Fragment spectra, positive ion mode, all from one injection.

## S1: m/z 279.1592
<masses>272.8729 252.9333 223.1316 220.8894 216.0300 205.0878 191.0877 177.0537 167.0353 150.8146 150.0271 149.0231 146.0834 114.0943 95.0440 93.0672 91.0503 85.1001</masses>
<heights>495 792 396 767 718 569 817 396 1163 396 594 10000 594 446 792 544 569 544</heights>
Ion C16H23O4+, likely [M+H]+ of C16H22O4; structure open. Class: Benzene and substituted derivatives. Confidence 0.80. Elutes at 6.2 min.
Chance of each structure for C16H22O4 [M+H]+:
- 0.10 CCOC(=O)c1ccccc1C(=O)OC(C)CC(C)C
- 0.07 di-sec-butyl phthalate, CCC(C)OC(=O)c1ccccc1C(=O)OC(C)CC
- 0.83 something else
Peaks:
- 85.1001 = C6H13+
- 149.0231 = C8H5O3+

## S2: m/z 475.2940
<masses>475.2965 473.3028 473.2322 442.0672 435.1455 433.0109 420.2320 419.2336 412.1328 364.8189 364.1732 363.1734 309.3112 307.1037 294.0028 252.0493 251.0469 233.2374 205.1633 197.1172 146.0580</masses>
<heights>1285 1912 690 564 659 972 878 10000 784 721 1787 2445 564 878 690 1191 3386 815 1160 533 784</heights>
Ion C28H44O4P+, likely [M+H]+ of C28H43O4P; structure open. This scan alone may not settle the call. Confidence 0.81. Elutes at 6.3 min.
Chance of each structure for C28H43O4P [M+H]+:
- 0.46 bis(2,4-ditert-butylphenyl) hydrogen phosphate, CC(C)(C)c1ccc(OP(=O)(O)Oc2ccc(C(C)(C)C)cc2C(C)(C)C)c(C(C)(C)C)c1
- 0.03 bis(3,5-ditert-butylphenyl) hydrogen phosphate, CC(C)(C)c1cc(OP(=O)(O)Oc2cc(C(C)(C)C)cc(C(C)(C)C)c2)cc(C(C)(C)C)c1
- 0.51 something else
Peaks:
- 251.0469 = C12H12O4P+
- 363.1734 = C20H28O4P+
- 419.2336 = C24H36O4P+ (C4H8 lost)
- 475.2965 = C28H44O4P+ (precursor)

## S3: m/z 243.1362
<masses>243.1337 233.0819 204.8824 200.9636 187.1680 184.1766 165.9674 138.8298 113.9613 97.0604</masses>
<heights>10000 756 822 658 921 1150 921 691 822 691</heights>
Best ion formula, uncertain: C14H20NaO2+. This scan alone may not settle the call. Elutes at 5.7 min.

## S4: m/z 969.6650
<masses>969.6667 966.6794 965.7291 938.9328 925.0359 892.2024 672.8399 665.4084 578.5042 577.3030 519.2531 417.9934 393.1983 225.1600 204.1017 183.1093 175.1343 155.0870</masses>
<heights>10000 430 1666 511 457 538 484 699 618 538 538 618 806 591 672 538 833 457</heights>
Best ion formula, uncertain: C48H98NaO17+. This ion alone may not settle the call. Elutes at 6.5 min.

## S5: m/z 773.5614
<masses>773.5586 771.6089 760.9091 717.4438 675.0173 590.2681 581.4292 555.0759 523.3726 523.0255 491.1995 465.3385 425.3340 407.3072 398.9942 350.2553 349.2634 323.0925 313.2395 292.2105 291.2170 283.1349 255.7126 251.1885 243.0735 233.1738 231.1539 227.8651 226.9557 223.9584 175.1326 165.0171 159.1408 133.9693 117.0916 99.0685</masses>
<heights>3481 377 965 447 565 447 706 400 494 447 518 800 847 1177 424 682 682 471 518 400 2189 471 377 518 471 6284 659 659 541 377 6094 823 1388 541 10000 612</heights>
Likely CC(O)COC(C)COC(C)COC(C)COC(C)COC(C)COC(C)COC(C)COC(C)COC(C)COC(C)COC(C)COC(C)CO (C39H80O14, [M+H]+). Class: Organooxygen compounds. Confidence 0.73. Elutes at 5.8 min.
Chance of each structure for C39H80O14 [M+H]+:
- 0.73 CC(O)COC(C)COC(C)COC(C)COC(C)COC(C)COC(C)COC(C)COC(C)COC(C)COC(C)COC(C)COC(C)CO
- 0.27 something else
Peaks:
- 117.0916 = C6H13O2+
- 165.0171 = C8H5O4+
- 175.1326 = C9H19O3+
- 233.1738 = C12H25O4+
- 291.2170 = C15H31O5+
- 465.3385 = C24H49O8+
- 773.5586 = C39H81O14+ (precursor)

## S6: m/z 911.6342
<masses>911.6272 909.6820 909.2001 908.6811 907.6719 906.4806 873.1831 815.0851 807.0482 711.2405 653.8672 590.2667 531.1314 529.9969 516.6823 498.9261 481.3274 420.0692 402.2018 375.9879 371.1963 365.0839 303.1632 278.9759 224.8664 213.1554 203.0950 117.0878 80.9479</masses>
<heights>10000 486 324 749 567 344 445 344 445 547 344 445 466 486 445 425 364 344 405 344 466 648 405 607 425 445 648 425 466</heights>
Best ion formula, uncertain: C45H92NaO16+. This ion alone may not settle the call. Elutes at 6.3 min.

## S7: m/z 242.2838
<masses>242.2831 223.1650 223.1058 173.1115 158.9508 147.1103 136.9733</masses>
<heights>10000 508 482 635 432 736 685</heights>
Ion formula C16H36N+; adduct and structure open. Elutes at 5.8 min.

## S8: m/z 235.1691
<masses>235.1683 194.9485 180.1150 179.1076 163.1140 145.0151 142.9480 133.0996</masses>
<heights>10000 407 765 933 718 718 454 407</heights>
Ion formula C15H23O2+; adduct and structure open. This scan alone may not settle the call. Elutes at 5.9 min.

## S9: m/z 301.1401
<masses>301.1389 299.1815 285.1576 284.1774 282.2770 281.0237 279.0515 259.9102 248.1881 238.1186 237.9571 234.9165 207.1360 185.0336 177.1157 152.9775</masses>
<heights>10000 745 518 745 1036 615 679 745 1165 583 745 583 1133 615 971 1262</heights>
Best ion formula, uncertain: C16H22NaO4+. This scan alone may not settle the call. Elutes at 6.2 min.

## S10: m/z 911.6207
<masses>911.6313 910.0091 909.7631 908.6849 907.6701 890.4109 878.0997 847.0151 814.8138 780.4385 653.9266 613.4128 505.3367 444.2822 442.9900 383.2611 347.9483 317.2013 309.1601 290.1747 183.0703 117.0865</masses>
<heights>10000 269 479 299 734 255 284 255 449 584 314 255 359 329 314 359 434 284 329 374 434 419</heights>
Best ion formula, uncertain: C45H92NaO16+. This ion alone may not settle the call. Elutes at 6.3 min.

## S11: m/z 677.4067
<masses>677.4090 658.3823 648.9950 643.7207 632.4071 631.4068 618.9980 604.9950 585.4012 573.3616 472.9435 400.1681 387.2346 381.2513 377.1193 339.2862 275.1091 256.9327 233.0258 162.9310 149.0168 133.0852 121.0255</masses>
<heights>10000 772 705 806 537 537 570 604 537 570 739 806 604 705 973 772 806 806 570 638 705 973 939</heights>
Best ion formula, uncertain: C34H61O13+. This scan alone may not settle the call. Elutes at 6.2 min.

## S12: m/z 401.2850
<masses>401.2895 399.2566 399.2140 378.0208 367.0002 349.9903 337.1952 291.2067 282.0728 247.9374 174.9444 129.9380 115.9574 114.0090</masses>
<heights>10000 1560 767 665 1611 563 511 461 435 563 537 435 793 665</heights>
Best ion formula, uncertain: C20H42NaO6+. This ion alone may not settle the call. Elutes at 5.7 min.

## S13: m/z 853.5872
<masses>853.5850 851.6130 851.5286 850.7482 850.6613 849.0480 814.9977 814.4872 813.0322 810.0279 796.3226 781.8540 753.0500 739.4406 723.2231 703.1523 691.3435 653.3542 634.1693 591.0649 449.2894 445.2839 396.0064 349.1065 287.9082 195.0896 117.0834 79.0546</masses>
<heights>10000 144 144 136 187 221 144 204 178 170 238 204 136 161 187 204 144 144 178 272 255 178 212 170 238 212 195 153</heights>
Best ion formula, uncertain: C42H86NaO15+. This ion alone may not settle the call. Elutes at 6.0 min.

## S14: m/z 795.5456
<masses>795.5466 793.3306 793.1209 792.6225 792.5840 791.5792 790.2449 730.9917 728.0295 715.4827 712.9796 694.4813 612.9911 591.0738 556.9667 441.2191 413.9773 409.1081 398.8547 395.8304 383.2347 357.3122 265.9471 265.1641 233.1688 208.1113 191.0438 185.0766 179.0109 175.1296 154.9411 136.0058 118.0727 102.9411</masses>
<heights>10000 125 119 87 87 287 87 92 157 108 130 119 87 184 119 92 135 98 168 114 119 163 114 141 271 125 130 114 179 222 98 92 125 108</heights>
Best ion formula, uncertain: C39H80NaO14+. This ion alone may not settle the call. Elutes at 5.8 min.

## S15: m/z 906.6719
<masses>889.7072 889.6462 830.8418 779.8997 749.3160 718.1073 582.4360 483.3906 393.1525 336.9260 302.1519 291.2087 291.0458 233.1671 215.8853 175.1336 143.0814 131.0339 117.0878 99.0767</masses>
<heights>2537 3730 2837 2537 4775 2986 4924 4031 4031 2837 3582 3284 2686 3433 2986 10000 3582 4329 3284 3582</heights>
Ion formula C45H96NO16+; adduct and structure open. This scan alone may not settle the call. Elutes at 6.3 min.

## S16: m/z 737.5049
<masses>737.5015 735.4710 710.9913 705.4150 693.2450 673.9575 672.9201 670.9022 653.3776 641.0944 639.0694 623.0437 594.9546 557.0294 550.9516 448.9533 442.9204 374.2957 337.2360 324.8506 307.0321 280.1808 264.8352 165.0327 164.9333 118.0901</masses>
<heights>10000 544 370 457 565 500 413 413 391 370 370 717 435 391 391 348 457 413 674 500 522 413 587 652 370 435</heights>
Best ion formula, uncertain: C36H74NaO13+. This ion alone may not settle the call. Elutes at 5.5 min.

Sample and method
Acquired on: maXis
Study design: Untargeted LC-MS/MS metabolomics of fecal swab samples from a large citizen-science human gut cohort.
Run type: blank
Study: AmericanGut3K dataset
Accession: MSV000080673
